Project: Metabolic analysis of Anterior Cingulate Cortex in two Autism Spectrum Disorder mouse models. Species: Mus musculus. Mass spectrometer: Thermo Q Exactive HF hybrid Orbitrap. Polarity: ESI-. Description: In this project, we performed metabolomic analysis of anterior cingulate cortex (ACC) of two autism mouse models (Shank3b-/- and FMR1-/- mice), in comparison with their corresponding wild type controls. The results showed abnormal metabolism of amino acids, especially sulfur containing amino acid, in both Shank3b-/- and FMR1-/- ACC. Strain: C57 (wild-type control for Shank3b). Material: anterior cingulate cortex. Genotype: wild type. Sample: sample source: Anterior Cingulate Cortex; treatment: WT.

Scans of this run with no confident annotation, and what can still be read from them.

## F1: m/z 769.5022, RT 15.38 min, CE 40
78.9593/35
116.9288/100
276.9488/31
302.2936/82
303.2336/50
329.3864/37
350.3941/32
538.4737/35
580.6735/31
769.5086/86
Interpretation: Ion formula C42H74O10P-; adduct and structure open. A better scan would help confirm this. Much of the strong signal is not assigned to this ion.

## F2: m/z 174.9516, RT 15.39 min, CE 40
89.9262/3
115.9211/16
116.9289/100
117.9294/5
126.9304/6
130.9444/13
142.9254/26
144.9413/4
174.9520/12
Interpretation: Reads as inorganic or metal-containing ion. (p = 0.80)

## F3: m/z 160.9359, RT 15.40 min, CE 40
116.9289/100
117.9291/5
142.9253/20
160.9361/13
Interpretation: Reads as inorganic or metal-containing ion. (p = 0.80)

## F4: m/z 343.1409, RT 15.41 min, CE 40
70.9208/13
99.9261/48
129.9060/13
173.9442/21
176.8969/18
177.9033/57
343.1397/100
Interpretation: Reads as metal adduct ion. A better scan would help confirm this. (p = 0.75)

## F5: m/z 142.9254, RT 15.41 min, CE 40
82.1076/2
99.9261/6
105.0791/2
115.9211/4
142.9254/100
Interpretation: Best ion formula, uncertain: C3BrN2-. A better scan would help confirm this.

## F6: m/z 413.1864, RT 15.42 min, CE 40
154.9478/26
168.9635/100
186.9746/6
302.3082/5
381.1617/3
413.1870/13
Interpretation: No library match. Formula candidates: C17H33O9S- (score 0.11, explains 36%).

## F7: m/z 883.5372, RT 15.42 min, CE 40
78.9592/100 <O3P->
87.9876/21
101.1370/19
152.9963/34 <C3H6O5P->
281.2507/58
298.1850/21
302.2802/24
302.3140/21
330.1695/21 <C16H26O7-•>
883.5339/93 <C47H80O13P- precursor>
Interpretation: A weak lead: PI 38:5, C47H81O13P, [M-H]-. (p = 0.60)

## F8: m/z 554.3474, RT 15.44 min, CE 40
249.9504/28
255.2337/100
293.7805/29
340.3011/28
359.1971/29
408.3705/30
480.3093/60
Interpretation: Best ion formula, uncertain: C26H53NO9P-.

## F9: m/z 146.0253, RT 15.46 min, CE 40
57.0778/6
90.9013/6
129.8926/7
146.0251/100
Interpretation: Ion C8H4NO2-, likely [M-H]- of C8H5NO2; structure open.

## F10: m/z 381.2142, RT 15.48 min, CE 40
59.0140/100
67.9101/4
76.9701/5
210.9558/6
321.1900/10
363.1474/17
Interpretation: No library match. Formula candidates: C17H33O9- (score 0.52, explains 41%).

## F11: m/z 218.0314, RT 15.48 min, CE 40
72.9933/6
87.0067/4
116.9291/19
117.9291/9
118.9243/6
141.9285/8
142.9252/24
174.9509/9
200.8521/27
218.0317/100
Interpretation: Reads as inorganic or metal-containing ion. (p = 0.80)

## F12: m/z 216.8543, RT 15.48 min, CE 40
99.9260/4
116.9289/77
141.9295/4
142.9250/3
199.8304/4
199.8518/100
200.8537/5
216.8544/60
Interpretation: Reads as inorganic or metal-containing ion. (p = 0.80)

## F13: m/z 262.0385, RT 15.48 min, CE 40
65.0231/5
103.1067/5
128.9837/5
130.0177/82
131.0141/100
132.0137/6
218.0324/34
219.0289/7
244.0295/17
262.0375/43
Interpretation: Reads as metal adduct ion. (p = 0.60)

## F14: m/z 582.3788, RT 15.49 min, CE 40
59.0140/42 <C2H3O2->
283.2643/100 <C18H35O2->
302.2756/40
302.3072/39 <C18H40NO2->
339.6843/23
395.3496/29
477.4927/24
508.3388/92
Interpretation: Likely the lipid LPC 19:0 or its isomer PC O-19:0 (C27H56NO7P, [M+HCOO]-). (p = 0.71)

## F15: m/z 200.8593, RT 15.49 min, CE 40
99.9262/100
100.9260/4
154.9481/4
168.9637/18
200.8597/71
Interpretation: Reads as inorganic or metal-containing ion. (p = 0.80)

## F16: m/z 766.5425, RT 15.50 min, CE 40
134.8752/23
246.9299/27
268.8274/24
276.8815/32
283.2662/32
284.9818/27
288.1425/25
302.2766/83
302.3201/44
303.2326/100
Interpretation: Best ion formula, uncertain: C43H77NO8P-.

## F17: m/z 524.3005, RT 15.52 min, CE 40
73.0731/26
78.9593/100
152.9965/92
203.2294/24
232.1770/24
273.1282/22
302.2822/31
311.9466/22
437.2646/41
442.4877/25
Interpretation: Ion formula C24H47NO9P-; adduct and structure open.

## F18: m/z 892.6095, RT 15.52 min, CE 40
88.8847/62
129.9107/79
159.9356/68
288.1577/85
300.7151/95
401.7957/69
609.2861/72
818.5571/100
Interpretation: Best ion formula, uncertain: C50H87NO10P-. Much of the strong signal is not assigned to this ion.

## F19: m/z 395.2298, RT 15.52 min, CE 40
59.0140/100 <C2H3O2->
89.0804/3
149.0107/4
335.2084/7 <C16H31O7- (loss of C2H4O2)>
395.2305/21 <C18H35O9- precursor>
Interpretation: Best ion formula, uncertain: C18H35O9-. This ion alone may not settle the call. (p = 0.72)

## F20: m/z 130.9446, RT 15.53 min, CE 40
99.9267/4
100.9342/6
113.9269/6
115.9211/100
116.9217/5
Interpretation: Reads as inorganic or metal-containing ion. (p = 0.80)

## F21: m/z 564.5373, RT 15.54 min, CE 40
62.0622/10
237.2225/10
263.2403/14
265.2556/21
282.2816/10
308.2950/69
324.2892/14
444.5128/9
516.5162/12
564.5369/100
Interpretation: Ion formula C36H70NO3-; adduct and structure open. A better scan would help confirm this.

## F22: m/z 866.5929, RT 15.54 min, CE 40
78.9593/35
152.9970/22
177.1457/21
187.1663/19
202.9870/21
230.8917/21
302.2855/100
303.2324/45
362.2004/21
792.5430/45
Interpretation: A weak lead: PS 42:4, C48H86NO10P, [M-H]-.

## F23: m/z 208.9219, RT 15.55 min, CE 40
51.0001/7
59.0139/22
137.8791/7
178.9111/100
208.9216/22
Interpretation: Reads as inorganic or metal-containing ion. (p = 0.65)

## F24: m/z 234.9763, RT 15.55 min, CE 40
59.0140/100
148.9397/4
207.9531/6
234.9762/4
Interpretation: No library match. Formula candidates: C6H4ClN2O6- (score 0.11, explains 76%).

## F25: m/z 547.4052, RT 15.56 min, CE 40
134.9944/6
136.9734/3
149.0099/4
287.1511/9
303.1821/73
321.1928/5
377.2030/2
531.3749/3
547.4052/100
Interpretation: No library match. Formula candidates: C30H59O6S- (score 0.87, explains 57%). If right, neutral C30H60O6S, [M-H]-. If C30H59O6S-: fragment formulas: 531.3749 C29H55O6S-, 303.1821 C15H27O6-, 287.1511 C14H23O6-, 149.0099 C4H5O6-, 134.9944 C3H3O6-.

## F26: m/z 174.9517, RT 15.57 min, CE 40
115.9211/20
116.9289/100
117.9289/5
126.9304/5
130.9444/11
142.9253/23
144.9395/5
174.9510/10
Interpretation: Reads as inorganic or metal-containing ion. (p = 0.80)

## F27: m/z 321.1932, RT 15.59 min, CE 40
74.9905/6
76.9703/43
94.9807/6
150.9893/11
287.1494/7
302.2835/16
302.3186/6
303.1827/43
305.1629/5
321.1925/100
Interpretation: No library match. No confident formula. Losses from the precursor: H2O to 303.1827.

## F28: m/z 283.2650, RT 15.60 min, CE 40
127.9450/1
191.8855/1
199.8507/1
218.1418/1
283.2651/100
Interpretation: Ion formula C18H35O2-; adduct and structure open.

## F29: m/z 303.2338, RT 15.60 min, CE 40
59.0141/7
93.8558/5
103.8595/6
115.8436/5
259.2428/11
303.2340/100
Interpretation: Ion formula C20H31O2-; adduct and structure open. Possibly formed in the source.

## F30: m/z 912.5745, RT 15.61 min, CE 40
78.9592/35 <O3P->
90.0641/14
101.1365/16
292.2832/14
303.2337/100 <C20H31O2->
327.2337/24 <C22H31O2->
603.0397/16
624.9854/13
838.5447/64
912.5681/25 <C52H83NO10P- precursor>
Interpretation: Likely the lipid PC 42:10 (C50H80NO8P, [M+CH3COO]-). (p = 0.78)

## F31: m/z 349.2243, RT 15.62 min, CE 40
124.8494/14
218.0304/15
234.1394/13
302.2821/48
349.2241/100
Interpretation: Best ion formula, uncertain: C17H33O7-. A better scan would help confirm this.

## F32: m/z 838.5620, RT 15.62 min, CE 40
78.9594/79 <O3P->
152.9975/69
283.2649/100 <C18H35O2->
294.1920/35
302.2834/97
384.1972/41 <C26H26NO2->
751.5173/51
Interpretation: Best ion formula, uncertain: C46H81NO10P-. (p = 0.65)

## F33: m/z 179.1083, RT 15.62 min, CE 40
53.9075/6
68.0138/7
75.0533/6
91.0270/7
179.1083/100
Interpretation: Best ion formula, uncertain: C11H15O2-.

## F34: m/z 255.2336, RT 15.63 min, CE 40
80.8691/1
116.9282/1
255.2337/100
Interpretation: Best ion formula, uncertain: C16H31O2-. A better scan would help confirm this.
